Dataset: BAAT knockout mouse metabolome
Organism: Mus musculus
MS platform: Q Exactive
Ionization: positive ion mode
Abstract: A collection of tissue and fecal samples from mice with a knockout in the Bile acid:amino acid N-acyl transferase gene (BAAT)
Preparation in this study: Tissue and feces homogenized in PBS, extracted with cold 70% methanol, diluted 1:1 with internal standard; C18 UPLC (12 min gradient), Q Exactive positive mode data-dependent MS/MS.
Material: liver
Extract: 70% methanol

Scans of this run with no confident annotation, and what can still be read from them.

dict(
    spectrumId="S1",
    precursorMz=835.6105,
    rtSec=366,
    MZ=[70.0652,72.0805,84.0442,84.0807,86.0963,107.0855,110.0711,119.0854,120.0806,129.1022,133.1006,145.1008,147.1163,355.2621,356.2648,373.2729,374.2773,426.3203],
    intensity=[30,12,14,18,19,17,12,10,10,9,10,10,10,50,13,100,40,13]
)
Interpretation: Tentative composition C48H84NO10+. What was isolated is the M+1 isotope of that ion. Estimated probability 0.81.

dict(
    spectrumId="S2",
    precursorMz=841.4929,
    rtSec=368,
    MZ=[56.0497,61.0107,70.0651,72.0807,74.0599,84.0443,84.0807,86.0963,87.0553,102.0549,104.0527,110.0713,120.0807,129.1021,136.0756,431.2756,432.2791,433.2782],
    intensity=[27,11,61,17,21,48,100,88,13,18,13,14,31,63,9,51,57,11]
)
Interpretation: Fragments with one fitting formula: 136.0756 C8H10NO+, 110.0713 C5H8N3+, 102.0549 C4H8NO2+, 87.0553 C3H7N2O+, 86.0963 C5H12N+, 84.0807 C5H10N+, 84.0443 C4H6NO+, 74.0599 C3H8NO+, 72.0807 C4H10N+, 70.0651 C4H8N+, 56.0497 C3H6N+.

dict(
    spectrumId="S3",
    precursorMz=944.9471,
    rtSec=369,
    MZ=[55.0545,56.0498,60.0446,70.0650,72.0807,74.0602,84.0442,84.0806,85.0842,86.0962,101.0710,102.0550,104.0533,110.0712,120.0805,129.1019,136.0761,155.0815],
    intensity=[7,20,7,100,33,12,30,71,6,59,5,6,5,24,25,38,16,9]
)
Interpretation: Fragments with one fitting formula: 155.0815 C7H11N2O2+, 136.0761 C8H10NO+, 110.0712 C5H8N3+, 102.0550 C4H8NO2+, 101.0710 C4H9N2O+, 86.0962 C5H12N+, 84.0806 C5H10N+, 84.0442 C4H6NO+, 74.0602 C3H8NO+, 72.0807 C4H10N+, 70.0650 C4H8N+, 60.0446 C2H6NO+, 56.0498 C3H6N+, 55.0545 C4H7+.

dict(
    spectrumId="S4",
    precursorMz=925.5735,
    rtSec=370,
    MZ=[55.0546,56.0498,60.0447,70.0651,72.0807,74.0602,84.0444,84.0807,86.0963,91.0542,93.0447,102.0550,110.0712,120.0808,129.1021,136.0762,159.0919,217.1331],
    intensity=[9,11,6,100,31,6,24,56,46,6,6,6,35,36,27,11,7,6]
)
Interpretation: Fragments with one fitting formula: 159.0919 C10H11N2+, 110.0712 C5H8N3+, 102.0550 C4H8NO2+, 93.0447 C5H5N2+, 91.0542 C7H7+, 86.0963 C5H12N+, 84.0807 C5H10N+, 84.0444 C4H6NO+, 74.0602 C3H8NO+, 72.0807 C4H10N+, 70.0651 C4H8N+, 60.0447 C2H6NO+, 56.0498 C3H6N+, 55.0546 C4H7+.

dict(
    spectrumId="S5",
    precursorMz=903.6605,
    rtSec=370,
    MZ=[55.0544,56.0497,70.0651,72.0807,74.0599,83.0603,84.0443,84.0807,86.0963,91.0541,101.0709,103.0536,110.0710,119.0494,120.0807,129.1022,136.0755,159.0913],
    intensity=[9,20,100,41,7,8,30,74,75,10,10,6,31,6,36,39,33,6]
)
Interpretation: Fragments with one fitting formula: 159.0913 C10H11N2+, 136.0755 C8H10NO+, 110.0710 C5H8N3+, 103.0536 C8H7+, 101.0709 C4H9N2O+, 91.0541 C7H7+, 86.0963 C5H12N+, 84.0807 C5H10N+, 84.0443 C4H6NO+, 83.0603 C4H7N2+, 74.0599 C3H8NO+, 72.0807 C4H10N+, 70.0651 C4H8N+, 56.0497 C3H6N+, 55.0544 C4H7+.

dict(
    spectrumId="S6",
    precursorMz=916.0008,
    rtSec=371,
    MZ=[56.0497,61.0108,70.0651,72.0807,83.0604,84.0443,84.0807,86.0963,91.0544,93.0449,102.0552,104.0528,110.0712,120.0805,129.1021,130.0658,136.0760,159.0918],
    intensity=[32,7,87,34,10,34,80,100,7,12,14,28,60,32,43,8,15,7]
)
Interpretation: Fragments with one fitting formula: 159.0918 C10H11N2+, 136.0760 C8H10NO+, 110.0712 C5H8N3+, 102.0552 C4H8NO2+, 93.0449 C5H5N2+, 91.0544 C7H7+, 86.0963 C5H12N+, 84.0807 C5H10N+, 84.0443 C4H6NO+, 83.0604 C4H7N2+, 72.0807 C4H10N+, 70.0651 C4H8N+, 56.0497 C3H6N+.

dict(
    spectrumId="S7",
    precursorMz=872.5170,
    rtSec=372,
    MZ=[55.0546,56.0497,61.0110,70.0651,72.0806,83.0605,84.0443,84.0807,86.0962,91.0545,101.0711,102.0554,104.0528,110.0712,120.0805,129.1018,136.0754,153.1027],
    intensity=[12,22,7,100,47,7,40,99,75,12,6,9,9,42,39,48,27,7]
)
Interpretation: Fragments with one fitting formula: 153.1027 C8H13N2O+, 136.0754 C8H10NO+, 110.0712 C5H8N3+, 102.0554 C4H8NO2+, 101.0711 C4H9N2O+, 91.0545 C7H7+, 86.0962 C5H12N+, 84.0807 C5H10N+, 84.0443 C4H6NO+, 83.0605 C4H7N2+, 72.0806 C4H10N+, 70.0651 C4H8N+, 56.0497 C3H6N+, 55.0546 C4H7+.

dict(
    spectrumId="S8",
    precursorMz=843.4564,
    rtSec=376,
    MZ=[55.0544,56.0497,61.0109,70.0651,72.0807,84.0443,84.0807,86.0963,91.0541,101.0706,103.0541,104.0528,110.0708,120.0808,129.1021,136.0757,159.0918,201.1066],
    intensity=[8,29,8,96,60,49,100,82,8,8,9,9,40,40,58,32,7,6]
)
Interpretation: Fragments with one fitting formula: 159.0918 C10H11N2+, 136.0757 C8H10NO+, 110.0708 C5H8N3+, 103.0541 C8H7+, 101.0706 C4H9N2O+, 91.0541 C7H7+, 86.0963 C5H12N+, 84.0807 C5H10N+, 84.0443 C4H6NO+, 72.0807 C4H10N+, 70.0651 C4H8N+, 56.0497 C3H6N+, 55.0544 C4H7+.

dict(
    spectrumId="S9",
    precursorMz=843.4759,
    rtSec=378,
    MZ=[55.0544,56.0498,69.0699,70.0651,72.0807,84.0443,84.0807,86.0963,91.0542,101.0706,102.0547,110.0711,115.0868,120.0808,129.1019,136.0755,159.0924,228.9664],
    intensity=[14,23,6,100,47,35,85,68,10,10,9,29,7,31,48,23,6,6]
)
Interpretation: Fragments with one fitting formula: 136.0755 C8H10NO+, 115.0868 C5H11N2O+, 110.0711 C5H8N3+, 102.0547 C4H8NO2+, 101.0706 C4H9N2O+, 91.0542 C7H7+, 86.0963 C5H12N+, 84.0807 C5H10N+, 84.0443 C4H6NO+, 72.0807 C4H10N+, 70.0651 C4H8N+, 69.0699 C5H9+, 56.0498 C3H6N+, 55.0544 C4H7+.

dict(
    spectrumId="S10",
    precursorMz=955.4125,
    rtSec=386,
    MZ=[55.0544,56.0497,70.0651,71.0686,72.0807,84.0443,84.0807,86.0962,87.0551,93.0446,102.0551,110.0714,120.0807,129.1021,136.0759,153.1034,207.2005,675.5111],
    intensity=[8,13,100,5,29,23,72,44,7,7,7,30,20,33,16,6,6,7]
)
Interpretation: Fragments with one fitting formula: 136.0759 C8H10NO+, 110.0714 C5H8N3+, 102.0551 C4H8NO2+, 93.0446 C5H5N2+, 87.0551 C3H7N2O+, 86.0962 C5H12N+, 84.0807 C5H10N+, 84.0443 C4H6NO+, 72.0807 C4H10N+, 70.0651 C4H8N+, 56.0497 C3H6N+, 55.0544 C4H7+.

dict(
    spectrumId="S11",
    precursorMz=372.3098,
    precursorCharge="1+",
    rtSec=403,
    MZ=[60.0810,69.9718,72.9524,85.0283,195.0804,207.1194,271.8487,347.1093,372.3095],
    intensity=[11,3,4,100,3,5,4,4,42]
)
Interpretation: Tentative composition C21H42NO4+. Class: Fatty Acyls. Estimated probability 0.85.
Assigned peaks: 60.0810 C3H10N+ | 85.0283 C4H5O2+ | 372.3095 precursor

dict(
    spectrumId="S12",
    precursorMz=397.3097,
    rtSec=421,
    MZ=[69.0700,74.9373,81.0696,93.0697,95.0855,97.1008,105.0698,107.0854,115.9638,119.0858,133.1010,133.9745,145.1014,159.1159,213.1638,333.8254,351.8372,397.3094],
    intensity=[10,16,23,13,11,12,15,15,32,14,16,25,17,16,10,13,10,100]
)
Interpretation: Tentative composition C27H41O2+. Estimated probability 0.67.
Assigned peaks: 69.0700 C5H9+ | 81.0696 C6H9+ | 93.0697 C7H9+ | 95.0855 C7H11+ | 97.1008 C7H13+ | 105.0698 C8H9+ | 107.0854 C8H11+ | 119.0858 C9H11+ | 133.1010 C10H13+ | 145.1014 C11H13+ | 159.1159 C12H15+ | 213.1638 C16H21+ | 397.3094 precursor

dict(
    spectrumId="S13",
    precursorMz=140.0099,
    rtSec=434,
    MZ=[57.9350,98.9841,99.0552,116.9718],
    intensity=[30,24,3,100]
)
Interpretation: Reads as inorganic or metal-containing ion. Estimated probability 0.80.

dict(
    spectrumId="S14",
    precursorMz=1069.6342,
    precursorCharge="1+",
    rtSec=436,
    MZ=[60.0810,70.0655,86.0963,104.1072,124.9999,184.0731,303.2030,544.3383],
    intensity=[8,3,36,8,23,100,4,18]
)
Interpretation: Fragments with one fitting formula: 104.1072 C5H14NO+, 86.0963 C5H12N+, 60.0810 C3H10N+.

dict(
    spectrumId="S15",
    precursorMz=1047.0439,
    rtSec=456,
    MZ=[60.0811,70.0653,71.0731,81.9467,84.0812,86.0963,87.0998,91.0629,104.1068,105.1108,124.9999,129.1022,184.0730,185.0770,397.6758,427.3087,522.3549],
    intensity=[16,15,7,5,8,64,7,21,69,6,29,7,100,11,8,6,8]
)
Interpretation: Fragments with one fitting formula: 104.1068 C5H14NO+, 86.0963 C5H12N+, 84.0812 C5H10N+, 70.0653 C4H8N+, 60.0811 C3H10N+.

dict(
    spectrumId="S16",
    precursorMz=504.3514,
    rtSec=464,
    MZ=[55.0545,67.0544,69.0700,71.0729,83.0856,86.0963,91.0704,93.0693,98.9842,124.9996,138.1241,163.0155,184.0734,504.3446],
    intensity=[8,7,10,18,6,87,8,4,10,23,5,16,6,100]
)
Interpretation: Fragments with one fitting formula: 93.0693 C7H9+, 86.0963 C5H12N+, 83.0856 C6H11+, 69.0700 C5H9+, 67.0544 C5H7+, 55.0545 C4H7+.

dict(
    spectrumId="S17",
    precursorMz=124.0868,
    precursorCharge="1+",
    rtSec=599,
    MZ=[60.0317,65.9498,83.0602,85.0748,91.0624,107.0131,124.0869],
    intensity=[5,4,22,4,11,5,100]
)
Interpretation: The ion is C6H10N3+.
